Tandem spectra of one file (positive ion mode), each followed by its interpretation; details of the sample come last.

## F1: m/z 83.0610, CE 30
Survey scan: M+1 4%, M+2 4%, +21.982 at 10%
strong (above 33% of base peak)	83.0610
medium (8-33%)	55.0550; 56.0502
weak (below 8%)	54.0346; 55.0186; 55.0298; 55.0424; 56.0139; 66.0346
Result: Precursor loses HCN to 56.0502, C2H4 to 55.0298. Peaks explained: 66.0346 C4H4N+, 56.0502 C3H6N+, 55.0298 C2H3N2+, 54.0346 C3H4N+. Best ion formula, uncertain: C4H7N2+. tR 23.2 min.
Possible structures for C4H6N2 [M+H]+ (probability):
  Fomepizole, Cc1cn[nH]c1: 0.31
  propanimidoyl cyanide, CCC(=N)C#N: 0.07
  4-methylimidazole, Cc1cnc[nH]1: 0.06
  2-Methylimidazole, Cc1ncc[nH]1: 0.05
  something else: 0.51

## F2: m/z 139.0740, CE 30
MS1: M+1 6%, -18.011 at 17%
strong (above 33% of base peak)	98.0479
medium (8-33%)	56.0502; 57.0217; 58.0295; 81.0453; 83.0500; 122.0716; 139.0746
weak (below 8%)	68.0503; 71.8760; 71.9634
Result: Small ions: 122.0716 C6H8N3+, 81.0453 C4H5N2+. tR 23.2 min.

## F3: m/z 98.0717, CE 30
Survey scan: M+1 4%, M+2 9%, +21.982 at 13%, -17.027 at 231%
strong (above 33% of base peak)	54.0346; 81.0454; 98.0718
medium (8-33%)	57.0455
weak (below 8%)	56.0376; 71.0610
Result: Precursor loses NH3 to 81.0454. Fragments: 81.0454 C4H5N2+, 57.0455 C2H5N2+, 54.0346 C3H4N+. Likely formula C4H7N3 ([M+H]+, ion C4H8N3+). tR 23.2 min.

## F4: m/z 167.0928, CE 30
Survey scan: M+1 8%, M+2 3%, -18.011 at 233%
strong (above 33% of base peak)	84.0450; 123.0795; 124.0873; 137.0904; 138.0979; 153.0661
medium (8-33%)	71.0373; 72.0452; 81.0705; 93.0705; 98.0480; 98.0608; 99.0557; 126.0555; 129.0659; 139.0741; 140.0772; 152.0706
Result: Precursor loses HNCO to 124.0873. Likely formula C7H10N4O ([M+H]+, ion C7H11N4O+). Class: Organonitrogen compounds. This scan alone may not settle the call. tR 23.2 min.
Possible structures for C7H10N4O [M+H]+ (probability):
  CC(=O)Nc1nc(C)nc(C)n1 (in silico): 0.06
  CC(=O)Nc1nnc(C)c(C)n1 (in silico): 0.05
  N-[6-(methylamino)pyrimidin-4-yl]acetamide, CNc1cc(NC(C)=O)ncn1: 0.04
  something else: 0.85

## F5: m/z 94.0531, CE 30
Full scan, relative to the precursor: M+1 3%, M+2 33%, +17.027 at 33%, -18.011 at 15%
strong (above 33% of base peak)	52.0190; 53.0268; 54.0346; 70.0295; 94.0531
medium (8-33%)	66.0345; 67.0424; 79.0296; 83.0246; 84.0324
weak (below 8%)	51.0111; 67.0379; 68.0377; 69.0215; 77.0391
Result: Precursor loses HCN to 67.0424. Small ions: 79.0296 C4H3N2+, 66.0345 C4H4N+. tR 23.2 min.

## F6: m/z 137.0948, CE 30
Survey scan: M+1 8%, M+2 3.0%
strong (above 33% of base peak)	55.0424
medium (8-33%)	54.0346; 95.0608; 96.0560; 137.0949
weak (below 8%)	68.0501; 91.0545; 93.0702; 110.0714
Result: Small ions: 96.0560 C4H6N3+, 95.0608 C5H7N2+, 68.0501 C4H6N+. tR 23.2 min.

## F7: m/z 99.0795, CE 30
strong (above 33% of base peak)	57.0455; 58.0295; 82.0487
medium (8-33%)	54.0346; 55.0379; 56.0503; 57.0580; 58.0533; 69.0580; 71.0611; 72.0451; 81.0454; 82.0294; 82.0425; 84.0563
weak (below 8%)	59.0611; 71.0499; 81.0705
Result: Small ions: 84.0563 C3H6N3+, 81.0705 C6H9+. The spectrum may be mixed. tR 23.3 min.

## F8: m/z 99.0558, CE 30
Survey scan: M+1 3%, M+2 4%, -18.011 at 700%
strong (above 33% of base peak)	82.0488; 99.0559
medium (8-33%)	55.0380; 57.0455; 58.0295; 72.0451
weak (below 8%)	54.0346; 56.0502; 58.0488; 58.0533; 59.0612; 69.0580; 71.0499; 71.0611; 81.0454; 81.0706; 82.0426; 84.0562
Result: Precursor loses HCN to 72.0451, CO to 71.0611, C2H2O to 57.0455, CH3NO to 54.0346. Small ions: 81.0454 C4H5N2+, 71.0611 C3H7N2+. tR 23.2 min.

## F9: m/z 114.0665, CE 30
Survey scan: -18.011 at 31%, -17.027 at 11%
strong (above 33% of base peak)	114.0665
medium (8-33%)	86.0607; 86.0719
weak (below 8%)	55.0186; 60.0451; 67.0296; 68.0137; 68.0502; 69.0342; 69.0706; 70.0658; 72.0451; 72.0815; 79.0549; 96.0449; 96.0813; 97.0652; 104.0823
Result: Precursor loses CO to 86.0719. Best ion formula, uncertain: C4H8N3O+. This scan alone may not settle the call. tR 23.2 min.

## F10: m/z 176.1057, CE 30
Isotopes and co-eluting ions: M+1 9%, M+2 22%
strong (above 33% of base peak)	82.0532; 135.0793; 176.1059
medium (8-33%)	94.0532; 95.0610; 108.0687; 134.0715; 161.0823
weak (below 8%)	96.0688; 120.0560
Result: Small ions: 161.0823 C8H9N4+, 134.0715 C7H8N3+, 120.0560 C6H6N3+. tR 23.2 min.

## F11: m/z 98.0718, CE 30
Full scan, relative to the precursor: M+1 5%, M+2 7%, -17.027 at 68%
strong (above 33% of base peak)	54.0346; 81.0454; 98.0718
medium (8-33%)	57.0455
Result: Precursor loses NH3 to 81.0454. Small ions: 81.0454 C4H5N2+. tR 23.2 min.

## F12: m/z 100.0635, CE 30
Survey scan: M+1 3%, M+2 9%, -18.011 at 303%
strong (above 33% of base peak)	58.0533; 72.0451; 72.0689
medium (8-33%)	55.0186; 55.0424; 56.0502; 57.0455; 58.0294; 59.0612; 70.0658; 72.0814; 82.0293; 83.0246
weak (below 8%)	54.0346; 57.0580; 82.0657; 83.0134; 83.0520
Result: Precursor loses CO to 72.0689, C2H2O to 58.0533. Small ions: 72.0451 C3H6NO+. tR 23.2 min.

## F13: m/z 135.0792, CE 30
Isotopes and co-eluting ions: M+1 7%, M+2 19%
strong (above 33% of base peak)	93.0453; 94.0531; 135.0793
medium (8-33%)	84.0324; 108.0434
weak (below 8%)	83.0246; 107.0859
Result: Small ions: 107.0859 C8H11+, 93.0453 C5H5N2+. tR 23.2 min.

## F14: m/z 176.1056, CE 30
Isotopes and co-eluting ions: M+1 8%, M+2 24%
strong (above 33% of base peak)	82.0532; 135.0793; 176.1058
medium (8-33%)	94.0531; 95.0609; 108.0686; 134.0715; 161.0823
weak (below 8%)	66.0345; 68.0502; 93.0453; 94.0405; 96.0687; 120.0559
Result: Small ions: 161.0823 C8H9N4+, 134.0715 C7H8N3+, 120.0559 C6H6N3+. tR 23.2 min.

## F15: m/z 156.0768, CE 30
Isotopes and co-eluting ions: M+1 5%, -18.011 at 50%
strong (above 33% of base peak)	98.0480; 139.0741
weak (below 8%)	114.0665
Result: Likely formula C6H9N3O2 ([M+H]+, ion C6H10N3O2+). tR 23.3 min.

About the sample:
Organism or sample type: Mus musculus
Mass spectrometer: Thermo Q Exactive HF-X Orbitrap
Study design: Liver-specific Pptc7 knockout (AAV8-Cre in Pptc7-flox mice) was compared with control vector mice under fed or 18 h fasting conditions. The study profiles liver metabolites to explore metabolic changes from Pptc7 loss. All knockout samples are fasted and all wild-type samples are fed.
Extract: acetonitrile/methanol/water 4/4/2
Genotype: hepatic Pptc7 knockout
Treatment: fasting 18 h
Method: HILIC positive mode
Material: Liver
Data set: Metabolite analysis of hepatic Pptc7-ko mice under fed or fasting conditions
